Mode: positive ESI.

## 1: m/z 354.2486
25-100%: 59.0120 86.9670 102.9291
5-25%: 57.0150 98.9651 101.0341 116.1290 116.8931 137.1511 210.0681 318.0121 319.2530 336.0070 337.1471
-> No formula scored well. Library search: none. Observed at 3.1 min.

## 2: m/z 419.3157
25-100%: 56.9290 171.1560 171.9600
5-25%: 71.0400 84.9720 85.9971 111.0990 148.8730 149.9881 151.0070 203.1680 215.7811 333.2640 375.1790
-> Best ion formula, uncertain: C26H43O4+. Much of the strong signal is not assigned to this ion. Observed at 3.1 min.

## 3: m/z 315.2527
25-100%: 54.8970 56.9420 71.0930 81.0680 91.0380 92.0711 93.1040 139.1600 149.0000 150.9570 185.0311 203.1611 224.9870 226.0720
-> Best ion formula, uncertain: C18H35O4+. Much of the strong signal is not assigned to this ion. Observed at 3.2 min.

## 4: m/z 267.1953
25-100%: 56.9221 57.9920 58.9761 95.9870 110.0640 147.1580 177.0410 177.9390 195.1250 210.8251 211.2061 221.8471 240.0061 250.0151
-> No formula scored well. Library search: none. Observed at 3.2 min.

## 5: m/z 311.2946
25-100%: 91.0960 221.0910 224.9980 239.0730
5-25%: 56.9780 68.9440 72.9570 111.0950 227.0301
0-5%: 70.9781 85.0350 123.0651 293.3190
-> Best ion formula, uncertain: C20H39O2+. Much of the strong signal is not assigned to this ion. Observed at 3.2 min.

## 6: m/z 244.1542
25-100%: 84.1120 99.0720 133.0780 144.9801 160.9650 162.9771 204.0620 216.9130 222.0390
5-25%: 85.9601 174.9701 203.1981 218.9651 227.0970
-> Best ion formula, uncertain: C12H22NO4+. Much of the strong signal is not assigned to this ion. Observed at 3.2 min.

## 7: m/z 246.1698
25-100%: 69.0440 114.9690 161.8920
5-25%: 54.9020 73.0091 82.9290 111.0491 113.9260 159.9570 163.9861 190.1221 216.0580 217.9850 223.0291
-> Best ion formula, uncertain: C12H24NO4+. Much of the strong signal is not assigned to this ion. Observed at 3.2 min.

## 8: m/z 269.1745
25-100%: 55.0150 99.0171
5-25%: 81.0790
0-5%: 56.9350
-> Ion formula C15H25O4+; adduct and structure open. This scan alone may not settle the call. Much of the strong signal is not assigned to this ion. Observed at 3.2 min.

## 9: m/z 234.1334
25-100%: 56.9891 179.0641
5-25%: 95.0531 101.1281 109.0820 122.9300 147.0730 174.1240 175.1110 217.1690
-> Best ion formula, uncertain: C10H20NO5+. This scan alone may not settle the call. Much of the strong signal is not assigned to this ion. Observed at 3.2 min.

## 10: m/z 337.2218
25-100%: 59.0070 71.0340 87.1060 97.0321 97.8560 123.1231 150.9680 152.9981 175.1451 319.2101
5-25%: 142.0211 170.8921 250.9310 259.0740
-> Losses from the precursor: H2O to 319.2101. No formula scored well. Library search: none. Observed at 3.2 min.

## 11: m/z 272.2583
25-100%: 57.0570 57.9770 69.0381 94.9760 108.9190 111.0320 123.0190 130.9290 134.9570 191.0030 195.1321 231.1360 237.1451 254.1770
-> Ion formula C16H34NO2+; adduct and structure open. Much of the strong signal is not assigned to this ion. Observed at 3.2 min.

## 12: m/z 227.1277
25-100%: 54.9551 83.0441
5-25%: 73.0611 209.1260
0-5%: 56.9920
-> Ion formula C12H19O4+; adduct and structure open. This scan alone may not settle the call. Much of the strong signal is not assigned to this ion. Observed at 3.2 min.

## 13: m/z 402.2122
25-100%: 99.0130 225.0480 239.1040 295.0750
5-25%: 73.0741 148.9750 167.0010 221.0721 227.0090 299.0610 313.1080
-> Likely siloxane background ion. This scan alone may not settle the call. Observed at 3.2 min.

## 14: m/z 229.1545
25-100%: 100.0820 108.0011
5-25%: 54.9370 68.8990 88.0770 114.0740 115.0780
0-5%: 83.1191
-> Best ion formula, uncertain: C11H21N2O3+. This scan alone may not settle the call. Much of the strong signal is not assigned to this ion. Observed at 3.2 min.

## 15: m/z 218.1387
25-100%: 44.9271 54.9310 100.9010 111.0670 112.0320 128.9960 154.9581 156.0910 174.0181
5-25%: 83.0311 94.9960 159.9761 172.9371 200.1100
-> Best ion formula, uncertain: C10H20NO4+. Much of the strong signal is not assigned to this ion. Observed at 3.2 min.

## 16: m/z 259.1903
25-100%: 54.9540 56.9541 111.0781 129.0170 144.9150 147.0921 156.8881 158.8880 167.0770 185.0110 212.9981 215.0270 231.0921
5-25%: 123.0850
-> Best ion formula, uncertain: C14H27O4+. Much of the strong signal is not assigned to this ion. Observed at 3.2 min.

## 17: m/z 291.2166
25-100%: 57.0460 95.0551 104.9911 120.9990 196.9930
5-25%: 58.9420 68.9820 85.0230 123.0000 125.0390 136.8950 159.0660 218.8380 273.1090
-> No formula scored well. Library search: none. Observed at 3.2 min.

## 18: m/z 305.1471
25-100%: 99.0530 [C2H8N2NaO+]
5-25%: 55.0151 [CH4NaO+] 73.0020 88.1060 113.0330 164.0580 288.1460
0-5%: 161.8631 168.9190 226.9840 246.3000 271.0601
-> Best ion formula, uncertain: C14H22N2NaO4+. Another ion of the same compound would help confirm this. Observed at 3.2 min.

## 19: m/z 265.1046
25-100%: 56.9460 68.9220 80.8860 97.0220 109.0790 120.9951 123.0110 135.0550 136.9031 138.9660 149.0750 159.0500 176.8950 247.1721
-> Best ion formula, uncertain: C12H18NaO5+. Another ion of the same compound would help confirm this. Much of the strong signal is not assigned to this ion. Observed at 3.2 min.

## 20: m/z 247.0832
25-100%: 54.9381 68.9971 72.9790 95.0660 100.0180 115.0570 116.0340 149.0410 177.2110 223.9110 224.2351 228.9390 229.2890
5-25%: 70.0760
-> No formula scored well. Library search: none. Observed at 3.2 min.

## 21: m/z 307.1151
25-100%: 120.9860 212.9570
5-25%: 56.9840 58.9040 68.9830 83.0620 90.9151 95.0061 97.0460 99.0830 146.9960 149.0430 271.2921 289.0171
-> Best ion formula, uncertain: C14H20NaO6+. Much of the strong signal is not assigned to this ion. Observed at 3.2 min.

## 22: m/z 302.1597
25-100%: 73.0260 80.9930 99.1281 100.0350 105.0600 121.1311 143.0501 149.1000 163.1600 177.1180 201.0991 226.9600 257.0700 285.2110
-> Ion formula C14H24NO6+; adduct and structure open. This scan alone may not settle the call. Much of the strong signal is not assigned to this ion. Observed at 3.2 min.

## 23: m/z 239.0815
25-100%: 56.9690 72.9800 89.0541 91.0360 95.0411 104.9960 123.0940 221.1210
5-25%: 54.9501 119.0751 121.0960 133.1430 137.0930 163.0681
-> No formula scored well. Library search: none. Observed at 3.2 min.

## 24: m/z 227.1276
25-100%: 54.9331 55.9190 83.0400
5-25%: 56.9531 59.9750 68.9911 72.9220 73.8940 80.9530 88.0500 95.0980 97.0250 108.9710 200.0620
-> Ion formula C12H19O4+; adduct and structure open. This scan alone may not settle the call. Much of the strong signal is not assigned to this ion. Observed at 3.3 min.

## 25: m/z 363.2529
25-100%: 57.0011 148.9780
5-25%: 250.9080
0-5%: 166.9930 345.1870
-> Best ion formula, uncertain: C22H35O4+. Much of the strong signal is not assigned to this ion. Observed at 3.3 min.

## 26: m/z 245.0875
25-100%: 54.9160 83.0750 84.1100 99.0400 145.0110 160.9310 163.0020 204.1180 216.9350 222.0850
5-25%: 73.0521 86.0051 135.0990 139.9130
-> No formula scored well. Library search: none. Observed at 3.3 min.

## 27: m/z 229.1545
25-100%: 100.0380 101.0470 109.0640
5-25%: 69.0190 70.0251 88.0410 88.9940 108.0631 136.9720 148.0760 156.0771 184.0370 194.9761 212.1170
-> Best ion formula, uncertain: C11H21N2O3+. This scan alone may not settle the call. Observed at 3.3 min.

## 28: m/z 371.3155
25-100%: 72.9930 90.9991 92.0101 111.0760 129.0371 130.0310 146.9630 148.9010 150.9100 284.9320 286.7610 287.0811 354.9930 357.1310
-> Best ion formula, uncertain: C22H43O4+. This scan alone may not settle the call. Much of the strong signal is not assigned to this ion. Observed at 3.3 min.

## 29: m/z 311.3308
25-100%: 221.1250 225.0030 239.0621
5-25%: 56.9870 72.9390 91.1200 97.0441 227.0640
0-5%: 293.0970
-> Likely siloxane background ion. This scan alone may not settle the call. Observed at 3.3 min.

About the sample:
Organism: Homo sapiens
Instrument: Orbitrap Eclipse
Method: MS/MS in quadrupole linear ion trap
Material: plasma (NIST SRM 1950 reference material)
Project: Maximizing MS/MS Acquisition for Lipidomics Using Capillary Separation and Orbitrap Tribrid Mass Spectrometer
